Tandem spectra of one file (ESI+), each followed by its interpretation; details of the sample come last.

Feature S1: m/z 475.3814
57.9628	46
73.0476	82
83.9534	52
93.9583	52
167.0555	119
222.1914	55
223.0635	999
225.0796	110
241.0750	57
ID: Likely siloxane background ion. Estimated probability 0.95. It comes off at 1206 s.

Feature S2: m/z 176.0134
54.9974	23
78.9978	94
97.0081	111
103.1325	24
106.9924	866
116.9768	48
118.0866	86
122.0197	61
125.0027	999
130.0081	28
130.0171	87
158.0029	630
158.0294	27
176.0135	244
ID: Losses from the precursor: H2O to 158.0029. It comes off at 1206 s.

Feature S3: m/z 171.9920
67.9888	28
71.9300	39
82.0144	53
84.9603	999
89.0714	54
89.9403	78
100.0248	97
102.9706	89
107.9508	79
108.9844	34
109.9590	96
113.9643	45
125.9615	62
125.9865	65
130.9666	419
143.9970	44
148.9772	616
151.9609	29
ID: Likely inorganic or metal-containing ion. Estimated probability 0.80. It comes off at 1207 s.

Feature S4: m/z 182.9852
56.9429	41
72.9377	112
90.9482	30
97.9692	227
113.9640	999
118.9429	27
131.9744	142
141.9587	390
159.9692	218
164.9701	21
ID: Likely inorganic or metal-containing ion. Estimated probability 0.80. It comes off at 1208 s.

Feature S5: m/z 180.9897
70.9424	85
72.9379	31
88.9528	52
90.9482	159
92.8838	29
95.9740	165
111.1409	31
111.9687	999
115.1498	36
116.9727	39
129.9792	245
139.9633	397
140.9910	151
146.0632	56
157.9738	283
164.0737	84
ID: Likely inorganic or metal-containing ion. Estimated probability 0.80. It comes off at 1209 s.

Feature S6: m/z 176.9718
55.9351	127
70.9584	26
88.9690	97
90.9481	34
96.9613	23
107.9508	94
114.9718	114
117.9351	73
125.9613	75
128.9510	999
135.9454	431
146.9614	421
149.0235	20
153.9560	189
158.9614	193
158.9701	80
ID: Likely inorganic or metal-containing ion. Estimated probability 0.80. It comes off at 1209 s.

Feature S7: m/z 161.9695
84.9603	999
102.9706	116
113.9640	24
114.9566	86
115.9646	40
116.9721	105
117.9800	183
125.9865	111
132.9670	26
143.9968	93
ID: Likely inorganic or metal-containing ion. Estimated probability 0.80. It comes off at 1209 s.

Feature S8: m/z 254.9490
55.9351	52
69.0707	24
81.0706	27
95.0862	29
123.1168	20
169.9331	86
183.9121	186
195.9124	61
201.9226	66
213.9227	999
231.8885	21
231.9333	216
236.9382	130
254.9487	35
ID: Likely inorganic or metal-containing ion. Estimated probability 0.80. It comes off at 1210 s.

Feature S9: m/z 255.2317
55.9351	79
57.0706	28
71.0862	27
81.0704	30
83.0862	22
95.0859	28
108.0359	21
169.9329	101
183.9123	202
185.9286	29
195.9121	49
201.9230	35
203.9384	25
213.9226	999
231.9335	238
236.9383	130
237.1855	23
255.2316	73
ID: Best ion formula, uncertain: C16H31O2+. The call may need more than this one scan. Some main peaks are unassigned, so the spectrum may be mixed. It comes off at 1210 s.

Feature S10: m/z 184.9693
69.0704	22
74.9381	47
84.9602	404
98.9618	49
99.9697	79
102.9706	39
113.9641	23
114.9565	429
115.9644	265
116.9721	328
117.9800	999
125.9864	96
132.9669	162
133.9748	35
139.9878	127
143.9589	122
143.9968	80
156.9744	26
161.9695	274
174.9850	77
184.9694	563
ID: Likely inorganic or metal-containing ion. Estimated probability 0.80. It comes off at 1211 s.

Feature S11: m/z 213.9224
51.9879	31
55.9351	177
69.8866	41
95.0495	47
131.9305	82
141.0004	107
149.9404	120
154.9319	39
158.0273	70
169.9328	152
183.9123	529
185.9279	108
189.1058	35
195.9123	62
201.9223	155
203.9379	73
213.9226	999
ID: Likely inorganic or metal-containing ion. Estimated probability 0.80. It comes off at 1211 s.

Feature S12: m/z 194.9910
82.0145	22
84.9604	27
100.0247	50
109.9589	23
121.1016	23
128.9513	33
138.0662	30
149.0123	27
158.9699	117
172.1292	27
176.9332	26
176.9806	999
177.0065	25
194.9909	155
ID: Likely inorganic or metal-containing ion. Estimated probability 0.80. It comes off at 1211 s.

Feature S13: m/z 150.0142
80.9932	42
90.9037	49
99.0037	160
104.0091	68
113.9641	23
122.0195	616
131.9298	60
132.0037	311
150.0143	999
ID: Losses from the precursor: H2O to 132.0037, CO to 122.0195, CH2O2 to 104.0091. It comes off at 1211 s.

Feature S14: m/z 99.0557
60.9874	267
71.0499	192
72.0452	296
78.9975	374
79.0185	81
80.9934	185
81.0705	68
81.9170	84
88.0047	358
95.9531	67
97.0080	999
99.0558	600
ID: Losses from the precursor: HCN to 72.0452. It comes off at 1211 s.

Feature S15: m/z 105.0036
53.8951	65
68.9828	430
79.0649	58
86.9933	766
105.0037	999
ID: Likely magnesium adduct ion: MgCH5O4+. A better scan would help confirm this. Estimated probability 0.90. It comes off at 1212 s.

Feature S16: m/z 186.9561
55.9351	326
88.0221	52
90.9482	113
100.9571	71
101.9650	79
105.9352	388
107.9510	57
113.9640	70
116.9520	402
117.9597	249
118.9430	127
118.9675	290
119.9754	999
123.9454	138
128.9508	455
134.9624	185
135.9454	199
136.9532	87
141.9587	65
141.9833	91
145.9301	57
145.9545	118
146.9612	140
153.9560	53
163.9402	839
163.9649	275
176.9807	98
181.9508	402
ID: Likely inorganic or metal-containing ion. Estimated probability 0.80. It comes off at 1212 s.

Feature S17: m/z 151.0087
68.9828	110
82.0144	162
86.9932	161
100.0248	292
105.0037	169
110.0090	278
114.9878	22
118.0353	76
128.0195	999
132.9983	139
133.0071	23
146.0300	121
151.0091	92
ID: Likely magnesium adduct ion: MgC3H6NO3Na+. Estimated probability 0.81. It comes off at 1212 s.

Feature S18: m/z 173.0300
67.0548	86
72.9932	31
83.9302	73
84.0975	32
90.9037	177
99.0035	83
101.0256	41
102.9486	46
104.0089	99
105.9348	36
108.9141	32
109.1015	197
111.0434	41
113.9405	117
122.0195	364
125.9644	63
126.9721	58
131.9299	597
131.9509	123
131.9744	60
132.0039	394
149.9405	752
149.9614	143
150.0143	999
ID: Likely inorganic or metal-containing ion. Estimated probability 0.80. It comes off at 1212 s.

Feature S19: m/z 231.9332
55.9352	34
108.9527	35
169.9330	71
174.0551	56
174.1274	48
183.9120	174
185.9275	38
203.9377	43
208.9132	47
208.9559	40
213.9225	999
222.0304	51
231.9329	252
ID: Likely inorganic or metal-containing ion. Estimated probability 0.80. It comes off at 1213 s.

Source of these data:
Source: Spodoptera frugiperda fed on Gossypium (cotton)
MS platform: Q Exactive
Preparation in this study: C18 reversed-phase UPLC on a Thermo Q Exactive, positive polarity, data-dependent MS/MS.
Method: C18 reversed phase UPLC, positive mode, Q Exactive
Material: larval faeces
Study: Massive Cotton pos gutcontent faeces
MassIVE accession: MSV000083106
